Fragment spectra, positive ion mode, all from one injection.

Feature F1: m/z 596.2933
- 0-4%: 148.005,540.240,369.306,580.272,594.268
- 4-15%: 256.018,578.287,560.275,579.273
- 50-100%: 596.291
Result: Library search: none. No confident formula. Neutral losses: H2O to 578.287, 2 H2O to 560.275. RT 295 s.

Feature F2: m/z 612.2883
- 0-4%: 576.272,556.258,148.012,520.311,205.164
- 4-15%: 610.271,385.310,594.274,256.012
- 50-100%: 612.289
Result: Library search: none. No confident formula. Neutral losses: 2 H2O to 576.272. RT 269 s.

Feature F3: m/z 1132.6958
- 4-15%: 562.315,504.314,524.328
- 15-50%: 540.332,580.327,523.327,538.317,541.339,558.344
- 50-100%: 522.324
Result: Ion formula C58H106N3O14S2+; adduct and structure open. Another ion of the same compound would help confirm this. Some main peaks are unassigned, so the spectrum may be mixed. RT 284 s.

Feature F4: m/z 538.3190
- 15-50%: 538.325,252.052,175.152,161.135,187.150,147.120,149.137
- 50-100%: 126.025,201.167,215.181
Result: Best ion formula, uncertain: C29H48NO6S+. Estimated probability 0.86. RT 274 s.
Assigned peaks: 147.120 C8H19S+ | 161.135 C9H21S+ | 175.152 C10H23S+ | 201.167 C12H25S+ | 215.181 C13H27S+ | 538.325 C29H48NO6S+ precursor

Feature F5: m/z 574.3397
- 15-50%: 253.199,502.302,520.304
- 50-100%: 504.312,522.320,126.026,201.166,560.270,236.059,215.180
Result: Ion formula C29H52NO8S+; adduct and structure open. This scan alone may not settle the call. Estimated probability 0.95. RT 285 s.
Assigned peaks: 201.166 C12H25S+ | 236.059 C8H14NO5S+ | 253.199 C16H29S+ | 502.302 C29H44NO4S+ loss of H8O4

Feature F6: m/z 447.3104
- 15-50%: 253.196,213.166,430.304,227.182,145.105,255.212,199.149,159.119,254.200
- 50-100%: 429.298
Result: Ion C27H43O5+, likely [M+H-2H2O]+ of C27H46O7; structure open. Class: Steroids and steroid derivatives. Estimated probability 0.86. RT 277 s.
Assigned peaks: 199.149 C15H19+ | 253.196 C19H25+ | 255.212 C19H27+ | 429.298 C27H41O4+ loss of H2O

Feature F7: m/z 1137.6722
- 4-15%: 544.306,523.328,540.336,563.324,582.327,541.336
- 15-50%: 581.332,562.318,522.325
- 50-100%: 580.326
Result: Best ion formula, uncertain: C58H102N2NaO14S2+. Some main peaks are unassigned, so the spectrum may be mixed. RT 284 s.

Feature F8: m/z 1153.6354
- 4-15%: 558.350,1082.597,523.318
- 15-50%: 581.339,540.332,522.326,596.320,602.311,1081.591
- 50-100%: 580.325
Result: Best ion formula, uncertain: C58H102KN2O14S2+. Another ion of the same compound would help confirm this. Some main peaks are unassigned, so the spectrum may be mixed. RT 287 s.

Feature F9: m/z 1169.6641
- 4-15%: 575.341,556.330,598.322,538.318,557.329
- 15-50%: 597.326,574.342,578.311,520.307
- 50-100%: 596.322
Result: Best ion formula, uncertain: C58H102N2NaO16S2+. Another ion of the same compound would help confirm this. Some main peaks are unassigned, so the spectrum may be mixed. RT 267 s.

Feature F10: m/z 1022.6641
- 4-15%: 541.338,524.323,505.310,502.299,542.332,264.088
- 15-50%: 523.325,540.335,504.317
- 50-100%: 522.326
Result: Best ion formula, uncertain: C56H93N3NaO12+. Another ion of the same compound would help confirm this. Some main peaks are unassigned, so the spectrum may be mixed. RT 285 s.

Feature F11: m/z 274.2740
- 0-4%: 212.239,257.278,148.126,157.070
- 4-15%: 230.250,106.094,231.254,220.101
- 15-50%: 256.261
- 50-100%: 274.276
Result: Ion C16H36NO2+, likely [M+H]+ of C16H35NO2; structure open. RT 287 s.

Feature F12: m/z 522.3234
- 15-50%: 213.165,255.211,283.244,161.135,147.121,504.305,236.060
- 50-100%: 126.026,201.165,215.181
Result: Ion formula C29H48NO5S+; adduct and structure open. Estimated probability 0.99. RT 282 s.
Assigned peaks: 147.121 C8H19S+ | 161.135 C9H21S+ | 201.165 C12H25S+ | 236.060 C8H14NO5S+ | 255.211 C19H27+

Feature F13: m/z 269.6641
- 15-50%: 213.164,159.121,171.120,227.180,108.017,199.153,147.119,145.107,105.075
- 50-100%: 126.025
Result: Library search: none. No confident formula. RT 268 s.

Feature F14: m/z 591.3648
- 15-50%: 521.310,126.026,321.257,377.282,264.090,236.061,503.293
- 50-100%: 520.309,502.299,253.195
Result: [M+NH4]+ of C29H51NO8S; best candidate, uncertain: CC(CCC(O)C(C)C(=O)NCCS(=O)(=O)O)C1CCC2C3C(O)CC4CC(O)CCC4(C)C3CC(O)C12C. Class: Steroids and steroid derivatives. Estimated probability 0.58. RT 268 s.
Possible structures for C29H51NO8S [M+NH4]+ (probability): CC(CCC(O)C(C)C(=O)NCCS(=O)(=O)O)C1CCC2C3C(O)CC4CC(O)CCC4(C)C3CC(O)C12C (58%) | something else (42%)
Assigned peaks: 253.195 C19H25+ | 264.090 C10H18NO5S+ | 502.299 C29H44NO4S+ loss of H11NO4 | 503.293 C28H43N2O4S+ loss of CH12O4 | 520.309 C29H46NO5S+ loss of H9NO3

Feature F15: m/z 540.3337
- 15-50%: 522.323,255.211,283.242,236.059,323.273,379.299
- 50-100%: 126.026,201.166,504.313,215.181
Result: Ion formula C29H50NO6S+; adduct and structure open. Estimated probability 0.98. RT 280 s.
Assigned peaks: 201.166 C12H25S+ | 215.181 C13H27S+ | 236.059 C8H14NO5S+ | 255.211 C19H27+ | 283.242 C21H31+ | 504.313 C29H46NO4S+ loss of 2 H2O | 522.323 C29H48NO5S+ loss of H2O

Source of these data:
Source given for the study: animalia
Acquired on: maXis
Preparation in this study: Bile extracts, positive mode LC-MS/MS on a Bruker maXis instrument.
Method: positive mode LC-MS/MS, maXis
Material: bile
Study: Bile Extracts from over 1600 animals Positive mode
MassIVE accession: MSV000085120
